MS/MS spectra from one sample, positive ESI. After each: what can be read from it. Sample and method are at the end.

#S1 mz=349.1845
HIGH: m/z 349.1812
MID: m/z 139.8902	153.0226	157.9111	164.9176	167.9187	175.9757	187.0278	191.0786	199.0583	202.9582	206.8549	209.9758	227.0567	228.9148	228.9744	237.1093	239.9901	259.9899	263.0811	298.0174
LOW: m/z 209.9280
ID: Tentative composition C14H30NaO8+. Another ion of the same compound would help confirm this. It comes off at 3.6 min.

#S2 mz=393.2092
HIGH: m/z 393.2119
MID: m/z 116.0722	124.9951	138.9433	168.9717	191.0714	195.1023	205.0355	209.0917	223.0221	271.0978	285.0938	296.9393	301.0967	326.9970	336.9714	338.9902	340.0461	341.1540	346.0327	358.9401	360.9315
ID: The ion is C16H34NaO9+. Another ion of the same compound would help confirm this. It comes off at 3.8 min.

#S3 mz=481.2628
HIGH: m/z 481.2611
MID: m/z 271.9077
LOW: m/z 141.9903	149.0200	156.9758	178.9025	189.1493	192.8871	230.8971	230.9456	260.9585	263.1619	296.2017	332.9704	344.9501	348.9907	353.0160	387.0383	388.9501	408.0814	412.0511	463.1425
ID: Tentative composition C20H42NaO11+. Another ion of the same compound would help confirm this. It comes off at 4.0 min.

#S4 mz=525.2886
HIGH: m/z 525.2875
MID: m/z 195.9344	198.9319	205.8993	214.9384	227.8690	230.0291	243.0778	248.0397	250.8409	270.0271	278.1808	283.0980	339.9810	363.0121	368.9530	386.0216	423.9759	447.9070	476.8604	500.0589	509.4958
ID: Tentative composition C22H46NaO12+. Another ion of the same compound would help confirm this. It comes off at 4.2 min.

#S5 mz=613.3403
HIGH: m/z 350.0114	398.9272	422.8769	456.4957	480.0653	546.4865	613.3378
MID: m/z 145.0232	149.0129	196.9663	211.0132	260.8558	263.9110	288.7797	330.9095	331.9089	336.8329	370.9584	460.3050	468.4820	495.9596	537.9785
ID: Tentative composition C26H54NaO14+. Another ion of the same compound would help confirm this. Much of the strong signal is not assigned to this ion. It comes off at 4.4 min.

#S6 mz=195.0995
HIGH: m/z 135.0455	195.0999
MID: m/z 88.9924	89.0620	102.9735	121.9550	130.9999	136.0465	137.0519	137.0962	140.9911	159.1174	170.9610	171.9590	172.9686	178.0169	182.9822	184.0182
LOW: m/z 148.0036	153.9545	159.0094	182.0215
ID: Unassigned. It comes off at 4.5 min.

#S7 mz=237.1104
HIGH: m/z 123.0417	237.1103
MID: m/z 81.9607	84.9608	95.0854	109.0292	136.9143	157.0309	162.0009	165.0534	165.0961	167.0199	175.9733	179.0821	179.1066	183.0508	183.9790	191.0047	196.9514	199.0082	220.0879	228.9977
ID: Unassigned. It comes off at 4.8 min.

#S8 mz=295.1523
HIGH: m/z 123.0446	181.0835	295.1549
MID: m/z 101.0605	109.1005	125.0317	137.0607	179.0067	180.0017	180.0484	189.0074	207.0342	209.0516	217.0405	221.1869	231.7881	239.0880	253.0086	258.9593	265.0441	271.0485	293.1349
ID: Unknown. It comes off at 4.8 min.

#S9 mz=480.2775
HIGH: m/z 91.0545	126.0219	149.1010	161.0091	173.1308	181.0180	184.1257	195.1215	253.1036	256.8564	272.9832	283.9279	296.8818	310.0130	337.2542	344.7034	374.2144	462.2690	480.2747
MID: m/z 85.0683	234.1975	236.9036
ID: Tentative composition C26H42NO5S+. It comes off at 5.2 min.

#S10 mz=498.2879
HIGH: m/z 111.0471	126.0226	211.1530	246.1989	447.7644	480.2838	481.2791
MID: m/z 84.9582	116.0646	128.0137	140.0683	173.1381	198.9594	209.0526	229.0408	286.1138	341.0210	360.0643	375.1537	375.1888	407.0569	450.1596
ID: Tentative composition C26H44NO6S+. Much of the strong signal is not assigned to this ion. It comes off at 5.2 min.

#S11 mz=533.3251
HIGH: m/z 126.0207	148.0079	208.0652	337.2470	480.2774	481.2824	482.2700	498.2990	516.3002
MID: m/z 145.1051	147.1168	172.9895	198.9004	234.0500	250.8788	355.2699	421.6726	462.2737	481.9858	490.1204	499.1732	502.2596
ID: Ion C26H49N2O7S+, likely [M+NH4]+ of C26H45NO7S; structure open. It comes off at 5.3 min.

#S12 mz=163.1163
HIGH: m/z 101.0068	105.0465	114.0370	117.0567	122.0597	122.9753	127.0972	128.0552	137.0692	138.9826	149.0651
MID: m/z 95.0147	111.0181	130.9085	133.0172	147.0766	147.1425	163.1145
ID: Unassigned. It comes off at 5.3 min.

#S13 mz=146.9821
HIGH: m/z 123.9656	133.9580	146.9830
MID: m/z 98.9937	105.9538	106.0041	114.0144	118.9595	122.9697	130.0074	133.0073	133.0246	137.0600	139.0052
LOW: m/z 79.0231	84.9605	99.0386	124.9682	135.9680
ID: Reads as inorganic or metal-containing ion. A better scan would help confirm this. It comes off at 5.7 min.

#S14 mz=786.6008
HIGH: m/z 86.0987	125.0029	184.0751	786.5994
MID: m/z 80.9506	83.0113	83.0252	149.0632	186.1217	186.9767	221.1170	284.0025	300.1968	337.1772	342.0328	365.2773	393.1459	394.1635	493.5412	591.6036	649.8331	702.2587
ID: Tentative composition C44H85NO8P+. It comes off at 6.1 min.

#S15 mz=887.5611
HIGH: m/z 341.3068 [C21H41O3+]	508.6204	627.5336 [C41H71O4+]	628.5367
MID: m/z 97.0691	107.0810	125.0981	161.1337	184.0724 [C9H12O4+•]	227.1830	249.2680	287.2356 [C20H31O+]	304.0188	309.9717 [C8H7O11P+•]	363.8259	385.9332	420.9318	432.9942	625.5532 [C42H73O3+]	629.5283	798.4279	843.9698
ID: A weak lead: PI 38:4, C47H83O13P, [M+H]+. A better scan would help confirm this. It comes off at 6.3 min.

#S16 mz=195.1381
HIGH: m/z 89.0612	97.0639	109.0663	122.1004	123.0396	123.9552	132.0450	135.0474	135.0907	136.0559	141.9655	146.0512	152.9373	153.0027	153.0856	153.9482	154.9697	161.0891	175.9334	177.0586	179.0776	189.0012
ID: Tentative composition C12H19O2+. Much of the strong signal is not assigned to this ion. It comes off at 6.4 min.

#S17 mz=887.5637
HIGH: m/z 627.5355 [C41H71O4+]	628.5383	629.5501 [C41H73O4+]
MID: m/z 109.1029	341.3065 [C21H41O3+]	625.5156	843.9636
LOW: m/z 98.1061	171.0327	203.1755	261.0365	267.2626	283.0163	376.9540	396.3156	509.5809	584.2194	630.5550	636.7806	699.2214	725.0242	865.4036
ID: Likely the lipid PI 38:4 (C47H83O13P, [M+H]+). A better scan would help confirm this. It comes off at 6.9 min.

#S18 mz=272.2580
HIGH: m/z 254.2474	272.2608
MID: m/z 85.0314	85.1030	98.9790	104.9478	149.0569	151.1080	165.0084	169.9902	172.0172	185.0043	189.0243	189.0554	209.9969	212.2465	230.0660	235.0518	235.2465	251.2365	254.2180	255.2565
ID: Formula candidates: C16H34NO2+ 0.56. The first would be C16H33NO2 as [M+H]+. Mass differences fit H2O to 254.2474. It comes off at 6.9 min.

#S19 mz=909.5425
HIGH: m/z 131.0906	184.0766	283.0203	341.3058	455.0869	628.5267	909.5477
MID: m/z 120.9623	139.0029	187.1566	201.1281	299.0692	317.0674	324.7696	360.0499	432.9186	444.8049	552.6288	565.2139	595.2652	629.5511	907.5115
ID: Tentative composition C47H83NaO13P+. A better scan would help confirm this. It comes off at 7.0 min.

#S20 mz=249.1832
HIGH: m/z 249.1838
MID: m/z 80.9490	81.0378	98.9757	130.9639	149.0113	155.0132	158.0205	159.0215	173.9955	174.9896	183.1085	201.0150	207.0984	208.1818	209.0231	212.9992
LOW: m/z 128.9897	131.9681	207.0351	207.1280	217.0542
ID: Tentative composition C14H26NaO2+. Another ion of the same compound would help confirm this. It comes off at 7.4 min.

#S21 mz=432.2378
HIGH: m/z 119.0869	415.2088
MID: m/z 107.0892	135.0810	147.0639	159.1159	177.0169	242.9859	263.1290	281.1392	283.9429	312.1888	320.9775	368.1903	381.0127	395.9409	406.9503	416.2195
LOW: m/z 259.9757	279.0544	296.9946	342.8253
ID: Tentative composition C23H31N5NaO2+. It comes off at 7.5 min.

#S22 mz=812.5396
HIGH: m/z 184.0758 [C12H10NO+]	341.3144	627.5286	810.5849
MID: m/z 104.0547	116.9551	159.1145	162.9987	302.0113	376.2724	492.1385	624.4992	628.5597	682.1297	690.9384	703.5892	750.9967	786.9998	805.8965	808.5883	809.3741	809.5952
ID: A weak lead: PS 38:4, C44H78NO10P, [M+H]+. It comes off at 7.8 min.

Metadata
Instrument: maXis 4G
Sample: run type: blank
Project: Nobel twin study blood plasma
